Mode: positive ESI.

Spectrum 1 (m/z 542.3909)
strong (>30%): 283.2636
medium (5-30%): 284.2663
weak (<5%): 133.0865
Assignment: Formula candidates: C26H56NO10+ (score 0.21, explains 66%). tR 7.3 min.

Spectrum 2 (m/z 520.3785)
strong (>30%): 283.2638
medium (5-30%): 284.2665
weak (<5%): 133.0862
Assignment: Formula candidates: C27H55NO6P+ (score 0.19, explains 71%). tR 7.3 min.

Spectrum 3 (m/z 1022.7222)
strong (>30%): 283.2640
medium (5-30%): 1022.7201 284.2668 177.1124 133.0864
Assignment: Ion C50H104NO19+, likely [M+NH4]+ of C50H100O19; structure open. tR 7.3 min.
Possible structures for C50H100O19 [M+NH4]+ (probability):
- CCCCCCCCCCCCCCCC(=O)OCCOCCOCCOCCOCCOCCOCCOCCOCCOCCOCCOCCOCCOCCOCCOCCOCCO (in silico), p=0.18
- something else, p=0.82

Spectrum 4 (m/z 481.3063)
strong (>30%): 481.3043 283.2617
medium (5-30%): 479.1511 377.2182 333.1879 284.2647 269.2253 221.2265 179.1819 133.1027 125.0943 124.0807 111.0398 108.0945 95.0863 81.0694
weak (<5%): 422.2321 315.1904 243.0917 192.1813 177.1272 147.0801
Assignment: By mass alone: 95.0863 C7H11+, 81.0694 C6H9+. tR 7.4 min.

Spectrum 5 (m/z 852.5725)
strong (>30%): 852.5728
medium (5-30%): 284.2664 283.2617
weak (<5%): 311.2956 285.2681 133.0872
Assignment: Ion formula probably C47H83NO10P+. tR 7.4 min.

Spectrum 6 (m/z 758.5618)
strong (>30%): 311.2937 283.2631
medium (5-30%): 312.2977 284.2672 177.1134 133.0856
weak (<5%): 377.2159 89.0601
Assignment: Tentatively CCCCCCCCCCCCCCCC(=O)OCCOCCOCCOCCOCCOCCOCCOCCOCCOCCOCCO or a related isomer (C38H76O13, [M+NH4]+). tR 7.4 min.
Possible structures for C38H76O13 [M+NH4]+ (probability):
- CCCCCCCCCCCCCCCC(=O)OCCOCCOCCOCCOCCOCCOCCOCCOCCOCCOCCO, p=0.63
- something else, p=0.37

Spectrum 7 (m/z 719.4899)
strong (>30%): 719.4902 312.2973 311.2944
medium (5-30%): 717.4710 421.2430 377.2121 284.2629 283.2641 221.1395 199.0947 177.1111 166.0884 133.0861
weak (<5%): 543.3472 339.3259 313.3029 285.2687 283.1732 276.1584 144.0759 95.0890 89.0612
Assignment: Tentatively CCCCCCCCCCCCCCCC(=O)OCCOCCOCCOCCOCCOCCOCCOCCOCCOCCO or a related isomer (C36H72O12, [M+Na]+). This ion alone may not settle the call. tR 7.5 min.

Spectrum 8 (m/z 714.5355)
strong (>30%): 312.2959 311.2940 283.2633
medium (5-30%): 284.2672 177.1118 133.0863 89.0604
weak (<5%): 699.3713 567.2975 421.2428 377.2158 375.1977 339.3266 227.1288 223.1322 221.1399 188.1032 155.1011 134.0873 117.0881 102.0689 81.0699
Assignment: Main product ions: 339.3266 C22H43O2+, 221.1399 C10H21O5+, 89.0604 C4H9O2+. Ion formula probably C36H76NO12+. tR 7.5 min.
Possible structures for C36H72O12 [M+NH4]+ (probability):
- CCCCCCCCCCCCCCCC(=O)OCCOCCOCCOCCOCCOCCOCCOCCOCCOCCO, p=0.18
- CCCCCCCCCCCCCCCCCC(=O)OCCOCCOCCOCCOCCOCCOCCOCCOCC(O)O (in silico), p=0.04
- CCCCCCCCCCCCCCCCCC(=O)OCCOCCOCCOCCOCCOCCOCCOCCOCCOO (in silico), p=0.03
- something else, p=0.75

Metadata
Organism or sample type: Homo sapiens
Mass spectrometer: maXis
Preparation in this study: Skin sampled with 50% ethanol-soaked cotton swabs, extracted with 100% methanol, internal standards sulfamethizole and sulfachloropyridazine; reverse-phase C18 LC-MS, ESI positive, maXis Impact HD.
Sample metadata: material: face skin swab; treatment: immunosuppressant therapy after organ transplant; time: clinic visit; clinical group: transplant recipients, chronic illness; method: reverse phase C18, ESI positive, maXis Impact HD; extract: methanol 100%; side: Left
Data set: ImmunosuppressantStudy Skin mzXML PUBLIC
